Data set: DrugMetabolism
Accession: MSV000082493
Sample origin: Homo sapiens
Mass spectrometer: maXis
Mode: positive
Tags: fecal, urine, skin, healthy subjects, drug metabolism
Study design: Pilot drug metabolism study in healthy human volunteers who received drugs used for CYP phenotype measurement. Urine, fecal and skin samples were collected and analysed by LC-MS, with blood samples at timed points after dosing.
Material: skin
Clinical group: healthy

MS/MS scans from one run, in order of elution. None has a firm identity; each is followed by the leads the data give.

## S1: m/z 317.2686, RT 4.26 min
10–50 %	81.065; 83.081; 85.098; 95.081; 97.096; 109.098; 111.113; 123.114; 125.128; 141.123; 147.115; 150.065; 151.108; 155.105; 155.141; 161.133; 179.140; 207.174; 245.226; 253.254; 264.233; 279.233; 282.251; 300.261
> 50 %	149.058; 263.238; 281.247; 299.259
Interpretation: Ion C18H37O4+, likely [M+H]+ of C18H36O4; structure open. Some main peaks are unassigned, so the spectrum may be mixed.

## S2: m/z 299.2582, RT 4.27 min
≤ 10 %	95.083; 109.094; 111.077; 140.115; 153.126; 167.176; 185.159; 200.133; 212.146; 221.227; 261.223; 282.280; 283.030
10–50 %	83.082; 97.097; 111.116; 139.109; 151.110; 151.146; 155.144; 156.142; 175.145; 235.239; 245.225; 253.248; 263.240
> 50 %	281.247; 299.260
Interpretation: Ion formula C18H35O3+; adduct and structure open.

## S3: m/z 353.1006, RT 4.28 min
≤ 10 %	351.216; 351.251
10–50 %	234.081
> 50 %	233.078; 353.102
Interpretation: Ion C18H18NaO6+, likely [M+Na]+ of C18H18O6; structure open. This scan alone may not settle the call. Estimated probability 0.91.
Candidates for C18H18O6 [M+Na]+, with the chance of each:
  4-(2-hydroxybenzoyl)oxybutyl 2-hydroxybenzoate, O=C(OCCCCOC(=O)c1ccccc1O)c1ccccc1O (in silico): 14%
  3-(2-hydroxybenzoyl)oxybutyl 2-hydroxybenzoate, CC(CCOC(=O)c1ccccc1O)OC(=O)c1ccccc1O: 5%
  something else: 81%

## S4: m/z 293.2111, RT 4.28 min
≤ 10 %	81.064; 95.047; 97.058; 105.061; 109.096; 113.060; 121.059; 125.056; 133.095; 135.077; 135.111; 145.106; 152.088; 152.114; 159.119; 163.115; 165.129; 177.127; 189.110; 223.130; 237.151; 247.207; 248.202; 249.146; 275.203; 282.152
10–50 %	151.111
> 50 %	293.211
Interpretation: Ion formula C18H29O3+; adduct and structure open.

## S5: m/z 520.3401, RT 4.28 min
≤ 10 %	94.072; 124.998; 133.100; 149.043; 165.077; 181.124; 185.075; 262.998; 275.132; 319.192; 351.185; 357.181; 366.150; 407.231; 502.327 [C26H49NO6P+ loss of H2O]; 503.327; 505.256; 517.318; 517.385; 518.302
10–50 %	104.103
> 50 %	184.072 [C5H15NO4P+]; 520.340 [C26H51NO7P+ (precursor)]
Interpretation: Tentatively the lipid LPC 18:2 (C26H50NO7P, [M+H]+). Estimated probability 0.58.

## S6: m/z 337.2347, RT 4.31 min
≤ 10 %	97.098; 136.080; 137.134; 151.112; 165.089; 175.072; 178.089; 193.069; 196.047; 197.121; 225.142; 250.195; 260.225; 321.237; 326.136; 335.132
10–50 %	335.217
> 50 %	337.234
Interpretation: Tentative composition C18H34NaO4+. This scan alone may not settle the call.

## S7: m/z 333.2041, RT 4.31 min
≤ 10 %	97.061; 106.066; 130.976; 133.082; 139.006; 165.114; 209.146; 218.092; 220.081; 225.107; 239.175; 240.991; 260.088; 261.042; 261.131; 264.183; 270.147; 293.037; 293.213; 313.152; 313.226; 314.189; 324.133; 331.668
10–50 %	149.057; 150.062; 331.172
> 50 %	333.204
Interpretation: Tentative composition C20H29O4+. This scan alone may not settle the call.

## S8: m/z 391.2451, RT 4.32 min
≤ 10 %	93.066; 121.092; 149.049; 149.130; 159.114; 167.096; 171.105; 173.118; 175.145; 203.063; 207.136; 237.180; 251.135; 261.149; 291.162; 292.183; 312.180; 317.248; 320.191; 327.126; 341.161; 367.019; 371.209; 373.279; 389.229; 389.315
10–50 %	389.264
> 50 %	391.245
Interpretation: Tentative composition C21H36NaO5+. This ion alone may not settle the call.

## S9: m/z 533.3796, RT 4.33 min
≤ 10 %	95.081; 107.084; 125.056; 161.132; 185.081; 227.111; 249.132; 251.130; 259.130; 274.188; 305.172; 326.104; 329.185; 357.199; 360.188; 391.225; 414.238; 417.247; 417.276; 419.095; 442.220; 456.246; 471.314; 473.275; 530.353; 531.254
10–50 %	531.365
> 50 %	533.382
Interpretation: Formula candidates: C27H53N2O8+ (68% of fragment height). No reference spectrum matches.

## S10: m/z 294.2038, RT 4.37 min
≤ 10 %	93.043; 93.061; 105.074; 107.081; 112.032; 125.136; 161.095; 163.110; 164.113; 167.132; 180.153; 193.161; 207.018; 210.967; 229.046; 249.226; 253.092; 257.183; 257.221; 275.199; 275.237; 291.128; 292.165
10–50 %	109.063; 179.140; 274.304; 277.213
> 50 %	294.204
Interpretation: Ion formula C15H29NNaO3+; adduct and structure open. This ion alone may not settle the call.

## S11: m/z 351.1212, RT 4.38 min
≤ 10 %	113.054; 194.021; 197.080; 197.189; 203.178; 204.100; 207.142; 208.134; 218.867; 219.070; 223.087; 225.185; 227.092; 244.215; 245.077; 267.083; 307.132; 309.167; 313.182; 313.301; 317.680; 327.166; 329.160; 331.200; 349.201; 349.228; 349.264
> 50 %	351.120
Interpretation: Ion formula C19H20NaO5+; adduct and structure open. This ion alone may not settle the call.

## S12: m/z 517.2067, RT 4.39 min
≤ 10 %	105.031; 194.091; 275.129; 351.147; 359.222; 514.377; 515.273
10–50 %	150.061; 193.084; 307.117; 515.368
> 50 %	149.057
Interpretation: Tentative composition C27H33O10+. Some main peaks are unassigned, so the spectrum may be mixed.

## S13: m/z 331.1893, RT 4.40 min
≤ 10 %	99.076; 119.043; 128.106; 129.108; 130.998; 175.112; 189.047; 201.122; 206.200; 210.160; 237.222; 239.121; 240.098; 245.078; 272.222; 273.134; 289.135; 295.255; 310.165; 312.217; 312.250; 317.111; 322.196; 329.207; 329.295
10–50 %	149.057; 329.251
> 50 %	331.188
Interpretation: Tentative composition C20H27O4+. This scan alone may not settle the call.

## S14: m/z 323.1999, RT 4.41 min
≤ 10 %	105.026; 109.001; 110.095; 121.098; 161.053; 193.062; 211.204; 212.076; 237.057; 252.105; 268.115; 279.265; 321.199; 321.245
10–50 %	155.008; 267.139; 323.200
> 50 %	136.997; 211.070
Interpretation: Tentative composition C15H32O5P+. This scan alone may not settle the call. Some main peaks are unassigned, so the spectrum may be mixed.

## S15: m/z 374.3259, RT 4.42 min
≤ 10 %	111.077; 120.957; 123.117 [C9H15+]; 162.060; 163.077; 164.074; 165.081; 175.968; 209.992; 225.144; 241.939; 250.225; 267.173; 269.263; 273.143; 279.176; 281.029; 295.226; 311.185; 313.260; 328.004; 328.221; 333.207; 355.153
10–50 %	149.054; 256.236; 374.328 [C21H44NO4+ (precursor)]
> 50 %	255.233 [C16H31O2+ loss of C5H13NO2]
Interpretation: Tentative composition C21H44NO4+. Estimated probability 0.57.

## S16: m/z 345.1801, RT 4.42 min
≤ 10 %	111.115 [C8H15+]; 127.034; 135.038; 163.075 [C10H11O2+ loss of C9H14N2O2]; 164.078; 169.108; 173.089 [C7H13N2O3+ loss of C12H12O]; 175.145 [C8H19N2O2+ loss of C11H6O2]; 195.070; 205.892; 215.042 [C11H7N2O3+ loss of C8H18O]; 233.059; 233.102; 235.062; 240.232; 247.143 [C14H19N2O2+ loss of C5H6O2]; 269.139; 290.120; 305.671; 307.269; 309.135; 312.996; 332.122; 333.174; 340.002; 343.221
10–50 %	289.115 [C15H17N2O4+ loss of C4H8]
> 50 %	345.180 [C19H25N2O4+ (precursor)]
Interpretation: Ion C19H25N2O4+, likely [M+H]+ of C19H24N2O4; structure open. This scan alone may not settle the call. Estimated probability 0.73.

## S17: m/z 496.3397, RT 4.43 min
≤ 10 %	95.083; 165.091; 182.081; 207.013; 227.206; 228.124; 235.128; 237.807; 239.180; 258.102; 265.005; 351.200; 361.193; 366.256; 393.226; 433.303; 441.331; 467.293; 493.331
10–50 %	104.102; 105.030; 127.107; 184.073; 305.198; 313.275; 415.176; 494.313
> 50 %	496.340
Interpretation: Tentative composition C24H51NO7P+.

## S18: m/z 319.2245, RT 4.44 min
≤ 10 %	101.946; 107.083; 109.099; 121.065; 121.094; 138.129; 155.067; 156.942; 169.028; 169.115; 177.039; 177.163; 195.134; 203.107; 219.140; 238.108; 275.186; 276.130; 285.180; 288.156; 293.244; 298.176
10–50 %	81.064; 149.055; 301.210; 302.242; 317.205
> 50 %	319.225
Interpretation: Tentative composition C20H31O3+. This scan alone may not settle the call.

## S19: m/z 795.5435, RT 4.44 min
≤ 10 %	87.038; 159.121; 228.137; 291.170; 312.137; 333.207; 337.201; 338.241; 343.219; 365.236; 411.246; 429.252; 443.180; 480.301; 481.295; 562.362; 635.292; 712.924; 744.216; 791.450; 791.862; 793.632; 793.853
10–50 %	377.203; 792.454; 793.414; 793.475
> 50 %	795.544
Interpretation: Tentative composition C39H80NaO14+. This ion alone may not settle the call.
